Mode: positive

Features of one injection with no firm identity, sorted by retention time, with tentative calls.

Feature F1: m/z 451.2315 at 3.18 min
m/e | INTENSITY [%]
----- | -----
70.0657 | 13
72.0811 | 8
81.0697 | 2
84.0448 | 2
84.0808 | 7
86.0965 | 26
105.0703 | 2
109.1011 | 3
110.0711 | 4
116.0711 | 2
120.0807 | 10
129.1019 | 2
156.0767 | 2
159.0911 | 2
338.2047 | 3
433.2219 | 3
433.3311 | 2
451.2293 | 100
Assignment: Neutral losses: H2O to 433.2219. Fragments with one fitting formula: 159.0911 C10H11N2+, 156.0767 C6H10N3O2+, 120.0807 C8H10N+, 116.0711 C5H10NO2+, 110.0711 C5H8N3+, 109.1011 C8H13+, 105.0703 C8H9+, 86.0965 C5H12N+, 84.0808 C5H10N+, 84.0448 C4H6NO+, 81.0697 C6H9+, 72.0811 C4H10N+, 70.0657 C4H8N+. Often a marker: 120.0807 (phenylalanine immonium), 86.0965 (leucine or isoleucine immonium), 84.0808 (lysine or pipecolate immonium); isomers are possible.

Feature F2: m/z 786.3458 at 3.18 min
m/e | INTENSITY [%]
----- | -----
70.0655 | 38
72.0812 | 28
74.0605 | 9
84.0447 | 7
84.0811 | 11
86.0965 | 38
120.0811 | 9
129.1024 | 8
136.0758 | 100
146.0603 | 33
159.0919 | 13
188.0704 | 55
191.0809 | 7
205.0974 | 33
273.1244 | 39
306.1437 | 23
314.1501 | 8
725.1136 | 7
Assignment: Fragments with one fitting formula: 159.0919 C10H11N2+, 136.0758 C8H10NO+, 129.1024 C6H13N2O+, 120.0811 C8H10N+, 86.0965 C5H12N+, 84.0811 C5H10N+, 84.0447 C4H6NO+, 74.0605 C3H8NO+, 72.0812 C4H10N+, 70.0655 C4H8N+. Often a marker: 136.0758 (tyrosine immonium), 86.0965 (leucine or isoleucine immonium), 70.0655 (proline immonium); isomers are possible.

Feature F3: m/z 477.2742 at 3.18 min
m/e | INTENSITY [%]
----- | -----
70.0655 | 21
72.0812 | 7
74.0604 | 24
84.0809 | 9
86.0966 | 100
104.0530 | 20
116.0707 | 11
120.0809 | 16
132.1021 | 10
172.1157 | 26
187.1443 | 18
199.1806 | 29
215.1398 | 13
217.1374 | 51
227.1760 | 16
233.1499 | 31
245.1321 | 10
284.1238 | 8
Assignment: Tentatively CCC(C)C(NC(=O)C(N)CCSC)C(=O)NC(C(=O)NC(CC(C)C)C(=O)O)C(C)O or a related isomer (C21H40N4O6S, [M+H]+). Confidence 0.52.
Peak formulas, by exact mass: 70.0655: C4H8N+ | 72.0812: C4H10N+ | 74.0604: C3H8NO+ | 84.0809: C5H10N+ | 86.0966: C5H12N+ | 104.0530: C4H10NS+ | 116.0707: C5H10NO2+ | 120.0809: C8H10N+ | 132.1021: C6H14NO2+ | 172.1157: C9H18NS+ | 187.1443: C9H19N2O2+ | 199.1806: C11H23N2O+ | 215.1398: C10H19N2O3+ | 217.1374: C10H21N2OS+ | 227.1760: C12H23N2O2+ | 233.1499: C10H21N2O4+ | 284.1238: C12H18N3O5+

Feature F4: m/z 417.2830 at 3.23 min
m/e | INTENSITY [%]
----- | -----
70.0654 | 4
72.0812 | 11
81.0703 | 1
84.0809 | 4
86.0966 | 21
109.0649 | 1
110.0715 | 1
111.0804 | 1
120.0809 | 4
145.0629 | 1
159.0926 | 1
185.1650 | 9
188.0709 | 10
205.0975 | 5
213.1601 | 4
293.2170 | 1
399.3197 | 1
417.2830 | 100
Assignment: Fragments with one fitting formula: 120.0809 C8H10N+, 86.0966 C5H12N+, 84.0809 C5H10N+, 72.0812 C4H10N+, 70.0654 C4H8N+. Often a marker: 120.0809 (phenylalanine immonium), 86.0966 (leucine or isoleucine immonium), 84.0809 (lysine or pipecolate immonium); isomers are possible.

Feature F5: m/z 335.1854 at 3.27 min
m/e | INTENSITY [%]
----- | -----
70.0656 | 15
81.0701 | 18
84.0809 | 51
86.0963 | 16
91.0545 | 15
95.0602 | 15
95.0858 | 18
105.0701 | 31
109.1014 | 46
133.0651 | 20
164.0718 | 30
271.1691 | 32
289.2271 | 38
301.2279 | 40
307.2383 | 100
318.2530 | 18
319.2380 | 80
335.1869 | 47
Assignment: Neutral losses: CH2O2 + H2O to 271.1691. Fragments with one fitting formula: 109.1014 C8H13+, 105.0701 C8H9+, 95.0858 C7H11+, 95.0602 C5H7N2+, 91.0545 C7H7+, 86.0963 C5H12N+, 84.0809 C5H10N+, 81.0701 C6H9+, 70.0656 C4H8N+. Often a marker: 91.0545 (benzyl or tropylium), 86.0963 (leucine or isoleucine immonium), 84.0809 (lysine or pipecolate immonium); isomers are possible.

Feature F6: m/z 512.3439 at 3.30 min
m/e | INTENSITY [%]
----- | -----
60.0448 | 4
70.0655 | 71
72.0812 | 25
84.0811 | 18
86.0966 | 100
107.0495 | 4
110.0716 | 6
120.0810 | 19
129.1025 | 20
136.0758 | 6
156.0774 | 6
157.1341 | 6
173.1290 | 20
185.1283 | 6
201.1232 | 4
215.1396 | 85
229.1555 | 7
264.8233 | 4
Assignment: Tentative composition C25H46N5O6+. Confidence 0.59.
Peak formulas, by exact mass: 60.0448: C2H6NO+ | 70.0655: C4H8N+ | 72.0812: C4H10N+ | 84.0811: C5H10N+ | 86.0966: C5H12N+ | 107.0495: C7H7O+ | 110.0716: C5H8N3+ | 120.0810: C8H10N+ | 129.1025: C6H13N2O+ | 136.0758: C8H10NO+ | 156.0774: C6H10N3O2+ | 157.1341: C8H17N2O+ | 173.1290: C8H17N2O2+ | 185.1283: C9H17N2O2+ | 201.1232: C9H17N2O3+ | 215.1396: C10H19N2O3+ | 229.1555: C11H21N2O3+

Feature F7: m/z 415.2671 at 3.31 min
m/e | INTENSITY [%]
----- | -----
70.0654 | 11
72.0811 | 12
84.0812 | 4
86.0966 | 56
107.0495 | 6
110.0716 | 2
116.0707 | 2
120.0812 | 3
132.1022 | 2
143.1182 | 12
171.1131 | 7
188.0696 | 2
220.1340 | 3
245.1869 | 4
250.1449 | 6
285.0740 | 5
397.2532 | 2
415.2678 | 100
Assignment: Ranked ion formulas (unconfirmed): C18H35N6O5+, score 0.13. Fragments with one fitting formula: 171.1131 C8H15N2O2+, 143.1182 C7H15N2O+, 120.0812 C8H10N+, 107.0495 C7H7O+, 86.0966 C5H12N+, 84.0812 C5H10N+, 72.0811 C4H10N+, 70.0654 C4H8N+. Often a marker: 86.0966 (leucine or isoleucine immonium), 70.0654 (proline immonium); isomers are possible.

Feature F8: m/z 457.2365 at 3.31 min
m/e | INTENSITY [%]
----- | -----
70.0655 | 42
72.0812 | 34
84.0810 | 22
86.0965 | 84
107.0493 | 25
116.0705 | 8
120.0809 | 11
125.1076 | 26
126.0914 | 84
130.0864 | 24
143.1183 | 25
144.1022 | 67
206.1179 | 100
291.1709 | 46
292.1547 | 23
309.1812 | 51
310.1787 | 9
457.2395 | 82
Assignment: Ranked ion formulas (unconfirmed): C22H37N2O6S+, score 0.41. Fragments with one fitting formula: 144.1022 C7H14NO2+, 143.1183 C7H15N2O+, 130.0864 C6H12NO2+, 126.0914 C7H12NO+, 125.1076 C7H13N2+, 120.0809 C8H10N+, 116.0705 C5H10NO2+, 107.0493 C7H7O+, 86.0965 C5H12N+, 84.0810 C5H10N+, 72.0812 C4H10N+, 70.0655 C4H8N+. Often a marker: 86.0965 (leucine or isoleucine immonium), 84.0810 (lysine or pipecolate immonium), 70.0655 (proline immonium); isomers are possible.

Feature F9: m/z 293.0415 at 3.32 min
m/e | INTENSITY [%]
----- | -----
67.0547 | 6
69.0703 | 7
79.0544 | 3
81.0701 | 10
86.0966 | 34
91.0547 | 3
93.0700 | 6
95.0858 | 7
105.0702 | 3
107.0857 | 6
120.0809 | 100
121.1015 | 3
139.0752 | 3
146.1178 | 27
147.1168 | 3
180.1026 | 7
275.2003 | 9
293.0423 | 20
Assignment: Ranked ion formulas (unconfirmed): C13H13N2O2S2+, score 0.37. Fragments with one fitting formula: 107.0857 C8H11+, 95.0858 C7H11+, 93.0700 C7H9+, 86.0966 C5H12N+, 81.0701 C6H9+, 69.0703 C5H9+, 67.0547 C5H7+. Often a marker: 86.0966 (leucine or isoleucine immonium); isomers are possible.

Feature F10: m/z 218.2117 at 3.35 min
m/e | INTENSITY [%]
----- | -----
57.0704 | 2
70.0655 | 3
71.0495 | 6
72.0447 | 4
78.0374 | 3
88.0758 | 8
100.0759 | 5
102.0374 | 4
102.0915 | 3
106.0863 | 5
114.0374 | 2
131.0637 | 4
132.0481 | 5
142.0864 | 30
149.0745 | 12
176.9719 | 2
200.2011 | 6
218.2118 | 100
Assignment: Ion formula C12H28NO2+; adduct and structure open.

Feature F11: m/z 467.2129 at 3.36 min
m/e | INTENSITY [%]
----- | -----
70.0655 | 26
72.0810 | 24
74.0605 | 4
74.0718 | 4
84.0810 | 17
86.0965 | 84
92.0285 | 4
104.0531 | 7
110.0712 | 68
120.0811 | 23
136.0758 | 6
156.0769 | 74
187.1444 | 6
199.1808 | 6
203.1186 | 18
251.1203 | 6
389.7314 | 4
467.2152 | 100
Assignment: Tentative composition C24H32N2NaO6+. Another ion of the same compound would help confirm this. Confidence 0.70.
Peak formulas, by exact mass: 70.0655: C4H8N+ | 72.0810: C4H10N+ | 74.0605: C3H8NO+ | 84.0810: C5H10N+ | 86.0965: C5H12N+ | 120.0811: C8H10N+ | 136.0758: C8H10NO+ | 187.1444: C9H19N2O2+ | 199.1808: C11H23N2O+ | 203.1186: C12H15N2O+ | 467.2152: precursor

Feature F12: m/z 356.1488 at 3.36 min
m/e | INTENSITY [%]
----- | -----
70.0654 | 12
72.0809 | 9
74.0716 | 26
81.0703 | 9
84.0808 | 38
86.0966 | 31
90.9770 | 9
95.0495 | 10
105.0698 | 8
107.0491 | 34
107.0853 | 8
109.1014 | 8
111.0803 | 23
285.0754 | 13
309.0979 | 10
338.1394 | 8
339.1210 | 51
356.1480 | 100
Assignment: Ranked ion formulas (unconfirmed): C12H26N3O7S+, score 0.80. Top candidate: [M+H]+ of C12H25N3O7S. Under C12H26N3O7S+: main product ions: 339.1210 C12H23N2O7S+, 338.1394 C12H24N3O6S+, 285.0754 C8H17N2O7S+, 111.0803 C7H11O+, 109.1014 C8H13+, 107.0853 C8H11+, 107.0491 C7H7O+, 105.0698 C8H9+, 95.0495 C6H7O+, 86.0966 C5H12N+, 84.0808 C5H10N+, 81.0703 C6H9+, 72.0809 C4H10N+, 70.0654 C4H8N+. Neutral losses: H2O to 338.1394.

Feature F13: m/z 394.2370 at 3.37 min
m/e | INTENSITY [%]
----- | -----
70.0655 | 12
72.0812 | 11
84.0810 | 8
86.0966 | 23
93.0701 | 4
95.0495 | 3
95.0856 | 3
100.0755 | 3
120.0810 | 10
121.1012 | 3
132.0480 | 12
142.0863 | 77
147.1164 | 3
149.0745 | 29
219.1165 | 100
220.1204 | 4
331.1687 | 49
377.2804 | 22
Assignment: Ranked ion formulas (unconfirmed): C25H32NO3+, score 0.52; C17H36N3O5S+, score 0.21. Top candidate: [M+H]+ of C25H31NO3. Under C25H32NO3+: assigned ions: 331.1687 C23H23O2+, 219.1165 C17H15+, 142.0863 C7H12NO2+, 120.0810 C8H10N+, 86.0966 C5H12N+, 84.0810 C5H10N+, 72.0812 C4H10N+, 70.0655 C4H8N+.

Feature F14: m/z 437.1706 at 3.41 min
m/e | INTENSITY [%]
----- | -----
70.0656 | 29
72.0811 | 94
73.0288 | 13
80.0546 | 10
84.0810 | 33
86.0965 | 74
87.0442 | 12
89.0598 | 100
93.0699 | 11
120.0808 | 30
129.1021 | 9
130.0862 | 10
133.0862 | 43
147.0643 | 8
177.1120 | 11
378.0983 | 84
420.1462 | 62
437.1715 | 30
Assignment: Ranked ion formulas (unconfirmed): C24H25N2O6+, score 0.75; C19H30N2NaO6S+, score 0.17. Under C24H25N2O6+: fragment formulas: 420.1462 C24H22NO6+, 378.0983 C21H16NO6+, 147.0643 C6H11O4+, 130.0862 C6H12NO2+, 129.1021 C6H13N2O+, 120.0808 C8H10N+, 93.0699 C7H9+, 87.0442 C4H7O2+, 86.0965 C5H12N+, 84.0810 C5H10N+, 73.0288 C3H5O2+, 72.0811 C4H10N+, 70.0656 C4H8N+. Neutral losses: NH3 to 420.1462, C3H9N to 378.0983.

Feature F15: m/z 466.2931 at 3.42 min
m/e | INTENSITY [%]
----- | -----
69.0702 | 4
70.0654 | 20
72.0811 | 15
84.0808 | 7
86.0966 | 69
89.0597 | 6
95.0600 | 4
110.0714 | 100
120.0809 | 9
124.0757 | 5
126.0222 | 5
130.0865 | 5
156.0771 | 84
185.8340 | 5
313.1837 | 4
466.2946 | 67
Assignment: Fragments with one fitting formula: 120.0809 C8H10N+, 110.0714 C5H8N3+, 89.0597 C4H9O2+, 86.0966 C5H12N+, 84.0808 C5H10N+, 72.0811 C4H10N+, 70.0654 C4H8N+. Often a marker: 110.0714 (histidine immonium), 86.0966 (leucine or isoleucine immonium), 70.0654 (proline immonium); isomers are possible.

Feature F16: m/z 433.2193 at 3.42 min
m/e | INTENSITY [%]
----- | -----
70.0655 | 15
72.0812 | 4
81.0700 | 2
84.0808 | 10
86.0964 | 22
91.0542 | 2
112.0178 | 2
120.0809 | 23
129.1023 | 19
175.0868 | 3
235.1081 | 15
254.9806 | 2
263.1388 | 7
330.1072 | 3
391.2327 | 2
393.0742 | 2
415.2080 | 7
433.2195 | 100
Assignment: Ranked ion formulas (unconfirmed): C20H29N6O5+, score 0.48; C19H33N2O9+, score 0.13. Neutral losses: H2O to 415.2080. Fragments with one fitting formula: 129.1023 C6H13N2O+, 120.0809 C8H10N+, 91.0542 C7H7+, 86.0964 C5H12N+, 84.0808 C5H10N+, 81.0700 C6H9+, 72.0812 C4H10N+, 70.0655 C4H8N+. Often a marker: 120.0809 (phenylalanine immonium), 86.0964 (leucine or isoleucine immonium), 84.0808 (lysine or pipecolate immonium); isomers are possible.

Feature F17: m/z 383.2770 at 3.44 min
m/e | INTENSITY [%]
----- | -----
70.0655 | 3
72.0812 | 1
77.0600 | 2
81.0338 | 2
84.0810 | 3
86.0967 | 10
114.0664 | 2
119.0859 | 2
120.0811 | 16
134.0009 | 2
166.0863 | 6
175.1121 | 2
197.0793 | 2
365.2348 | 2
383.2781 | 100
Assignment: Ranked ion formulas (unconfirmed): C18H35N6O3+, score 0.14. Fragments with one fitting formula: 120.0811 C8H10N+, 119.0859 C9H11+, 114.0664 C4H8N3O+, 86.0967 C5H12N+, 84.0810 C5H10N+, 81.0338 C5H5O+, 77.0600 C3H9O2+, 72.0812 C4H10N+, 70.0655 C4H8N+. Often a marker: 120.0811 (phenylalanine immonium), 86.0967 (leucine or isoleucine immonium), 84.0810 (lysine or pipecolate immonium); isomers are possible.

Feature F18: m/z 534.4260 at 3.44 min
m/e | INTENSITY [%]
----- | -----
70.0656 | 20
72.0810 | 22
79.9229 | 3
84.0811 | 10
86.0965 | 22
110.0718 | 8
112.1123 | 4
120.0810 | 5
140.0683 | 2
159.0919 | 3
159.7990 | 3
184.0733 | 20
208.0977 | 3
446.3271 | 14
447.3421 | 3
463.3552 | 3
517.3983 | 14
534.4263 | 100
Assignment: Neutral losses: NH3 to 517.3983. Fragments with one fitting formula: 159.0919 C10H11N2+, 120.0810 C8H10N+, 112.1123 C7H14N+, 86.0965 C5H12N+, 84.0811 C5H10N+, 72.0810 C4H10N+, 70.0656 C4H8N+. Often a marker: 120.0810 (phenylalanine immonium), 84.0811 (lysine or pipecolate immonium), 70.0656 (proline immonium); isomers are possible.

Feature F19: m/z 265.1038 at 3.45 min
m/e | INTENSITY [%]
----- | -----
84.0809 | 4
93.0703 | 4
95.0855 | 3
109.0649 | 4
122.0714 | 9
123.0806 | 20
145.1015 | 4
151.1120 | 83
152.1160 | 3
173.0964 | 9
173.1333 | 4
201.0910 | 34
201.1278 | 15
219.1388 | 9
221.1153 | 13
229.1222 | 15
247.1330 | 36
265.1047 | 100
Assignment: Neutral losses: CO2 to 221.1153. Fragments with one fitting formula: 151.1120 C10H15O+, 123.0806 C8H11O+, 122.0714 C6H8N3+.

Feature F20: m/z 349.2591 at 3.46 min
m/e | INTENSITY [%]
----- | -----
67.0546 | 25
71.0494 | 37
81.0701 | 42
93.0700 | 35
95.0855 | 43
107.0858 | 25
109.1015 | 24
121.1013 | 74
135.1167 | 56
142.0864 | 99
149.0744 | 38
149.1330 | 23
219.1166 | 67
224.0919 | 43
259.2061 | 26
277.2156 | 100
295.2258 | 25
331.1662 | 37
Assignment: Ranked ion formulas (unconfirmed): C19H33N4O2+, score 0.13. Fragments with one fitting formula: 149.1330 C11H17+, 142.0864 C7H12NO2+, 135.1167 C10H15+, 121.1013 C9H13+, 109.1015 C8H13+, 107.0858 C8H11+, 95.0855 C7H11+, 93.0700 C7H9+, 81.0701 C6H9+, 71.0494 C4H7O+, 67.0546 C5H7+.

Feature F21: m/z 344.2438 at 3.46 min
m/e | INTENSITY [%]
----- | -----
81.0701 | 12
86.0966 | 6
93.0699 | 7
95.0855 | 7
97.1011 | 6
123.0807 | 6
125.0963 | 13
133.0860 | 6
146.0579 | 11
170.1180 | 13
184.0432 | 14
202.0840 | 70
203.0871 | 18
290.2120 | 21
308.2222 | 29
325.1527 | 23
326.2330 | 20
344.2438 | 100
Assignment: Tentative composition C18H34NO5+. This scan alone may not settle the call. Confidence 0.89.
Peak formulas, by exact mass: 81.0701: C6H9+ | 86.0966: C5H12N+ | 93.0699: C7H9+ | 95.0855: C7H11+ | 97.1011: C7H13+ | 123.0807: C8H11O+ | 125.0963: C8H13O+ | 170.1180: C9H16NO2+ | 290.2120: C18H28NO2+ (3 H2O lost) | 308.2222: C18H30NO3+ (2 H2O lost) | 326.2330: C18H32NO4+ (H2O lost) | 344.2438: precursor

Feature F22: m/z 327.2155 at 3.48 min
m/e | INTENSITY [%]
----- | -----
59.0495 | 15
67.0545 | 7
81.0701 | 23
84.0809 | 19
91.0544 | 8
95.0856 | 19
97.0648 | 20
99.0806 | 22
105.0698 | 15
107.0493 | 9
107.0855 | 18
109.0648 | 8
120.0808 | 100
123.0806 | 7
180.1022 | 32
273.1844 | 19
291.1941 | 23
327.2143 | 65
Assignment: Neutral losses: 2 H2O to 291.1941, 3 H2O to 273.1844. Fragments with one fitting formula: 123.0806 C8H11O+, 120.0808 C8H10N+, 109.0648 C7H9O+, 107.0855 C8H11+, 107.0493 C7H7O+, 105.0698 C8H9+, 99.0806 C6H11O+, 97.0648 C6H9O+, 95.0856 C7H11+, 91.0544 C7H7+, 84.0809 C5H10N+, 81.0701 C6H9+, 67.0545 C5H7+, 59.0495 C3H7O+. Often a marker: 120.0808 (phenylalanine immonium), 84.0809 (lysine or pipecolate immonium); isomers are possible.

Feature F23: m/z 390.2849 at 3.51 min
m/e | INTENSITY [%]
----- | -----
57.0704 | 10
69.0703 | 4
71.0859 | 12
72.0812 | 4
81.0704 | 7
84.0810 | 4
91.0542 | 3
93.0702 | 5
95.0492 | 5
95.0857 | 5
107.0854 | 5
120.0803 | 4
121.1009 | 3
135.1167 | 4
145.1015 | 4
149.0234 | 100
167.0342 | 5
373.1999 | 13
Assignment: Ion C20H40NO6+, likely [M+NH4]+ of C20H36O6; structure open. This scan alone may not settle the call. Confidence 0.72.
Peak formulas, by exact mass: 57.0704: C4H9+ | 69.0703: C5H9+ | 71.0859: C5H11+ | 81.0704: C6H9+ | 93.0702: C7H9+ | 95.0492: C6H7O+ | 95.0857: C7H11+ | 107.0854: C8H11+ | 149.0234: C8H5O3+ | 167.0342: C8H7O4+

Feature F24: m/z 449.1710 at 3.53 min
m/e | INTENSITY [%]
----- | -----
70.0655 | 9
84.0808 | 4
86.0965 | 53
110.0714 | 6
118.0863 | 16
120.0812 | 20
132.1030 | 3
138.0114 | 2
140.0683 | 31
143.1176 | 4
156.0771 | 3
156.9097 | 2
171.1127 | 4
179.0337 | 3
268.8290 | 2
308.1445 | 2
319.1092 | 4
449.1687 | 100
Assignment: Fragments with one fitting formula: 120.0812 C8H10N+, 118.0863 C5H12NO2+, 110.0714 C5H8N3+, 86.0965 C5H12N+, 84.0808 C5H10N+, 70.0655 C4H8N+. Often a marker: 120.0812 (phenylalanine immonium), 86.0965 (leucine or isoleucine immonium), 70.0655 (proline immonium); isomers are possible.

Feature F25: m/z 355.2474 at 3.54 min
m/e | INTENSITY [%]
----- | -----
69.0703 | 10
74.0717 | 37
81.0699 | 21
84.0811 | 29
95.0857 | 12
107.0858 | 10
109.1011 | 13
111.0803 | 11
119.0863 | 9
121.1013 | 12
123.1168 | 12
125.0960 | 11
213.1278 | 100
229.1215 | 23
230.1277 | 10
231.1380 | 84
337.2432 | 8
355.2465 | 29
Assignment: Fragments with one fitting formula: 123.1168 C9H15+, 121.1013 C9H13+, 119.0863 C9H11+, 109.1011 C8H13+, 107.0858 C8H11+, 95.0857 C7H11+, 84.0811 C5H10N+, 81.0699 C6H9+, 74.0717 C2H8N3+, 69.0703 C5H9+. Often a marker: 84.0811 (lysine or pipecolate immonium); isomers are possible.
